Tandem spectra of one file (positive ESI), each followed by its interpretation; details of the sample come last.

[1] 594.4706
strong (>30%): 397.382 [C29H49+]
medium (5-30%): 135.117 [C10H15+] 147.120 148.115 161.134 175.149 [C13H19+] 187.157 203.186 247.243 [C18H31+] 257.224 398.382 398.400 [C25H52NO2+] 399.392
weak (<5%): 109.097 121.106 123.117 [C9H15+] 149.121 161.124 177.164 201.161 261.263 287.268
Annotation: Tentatively Daucosterol, CCC(CCC(C)C1CCC2C3CC=C4CC(OC5OC(CO)C(O)C(O)C5O)CCC4(C)C3CCC12C)C(C)C or a related isomer (C35H60O6, [M+NH4]+). Class: Steroids and steroid derivatives. Confidence 0.58. RT 3.5 min. Collision energy 20.
Chance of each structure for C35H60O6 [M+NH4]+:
  0.28 Daucosterol, CCC(CCC(C)C1CCC2C3CC=C4CC(OC5OC(CO)C(O)C(O)C5O)CCC4(C)C3CCC12C)C(C)C
  0.04 CCC(CCC(C)C1CCC2C3CC=C4CC(OC5C(O)C(O)OC(CO)C5O)CCC4(C)C3CCC12C)C(C)C
  0.04 CC(C)C(C)CCCC(C)C1CCC2C3CC=C4CC(OC5OC(CO)C(O)C(O)C5O)CCC4(C)C3CCC12C (in silico)
  0.04 CCC(CCC(C)C1CCC2C3CC=C4CC(OC5OC(O)C(O)C(O)C5CO)CCC4(C)C3CCC12C)C(C)C
  0.60 not listed

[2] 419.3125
strong (>30%): 149.024 [C8H5O3+]
weak (<5%): 149.113 401.218
Annotation: Tentative composition C26H43O4+. Class: Benzene and substituted derivatives. Confidence 0.73. RT 3.6 min. Collision energy 20.
Chance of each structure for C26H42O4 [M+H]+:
  0.14 Diisononyl phthalate, CC(C)CCCCCCOC(=O)c1ccccc1C(=O)OCCCCCCC(C)C
  0.06 Dinonyl phthalate, CCCCCCCCCOC(=O)c1ccccc1C(=O)OCCCCCCCCC
  0.06 Octyl decyl phthalate, CCCCCCCCCCOC(=O)c1ccccc1C(=O)OCCCCCCCC
  0.74 not listed

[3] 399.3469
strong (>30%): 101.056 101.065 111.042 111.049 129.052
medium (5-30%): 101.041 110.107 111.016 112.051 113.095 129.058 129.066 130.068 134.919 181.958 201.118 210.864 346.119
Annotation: Composition C24H47O4+; not identified further. This scan alone may not settle the call. Much of the strong signal is not assigned to this ion. RT 3.6 min. Collision energy 20.

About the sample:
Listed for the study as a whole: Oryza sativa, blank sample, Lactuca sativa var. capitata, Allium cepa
Instrument: Waters Xevo G2 Q-Tof
This injection: tissue: seed; organism: Brassica napus
Dataset: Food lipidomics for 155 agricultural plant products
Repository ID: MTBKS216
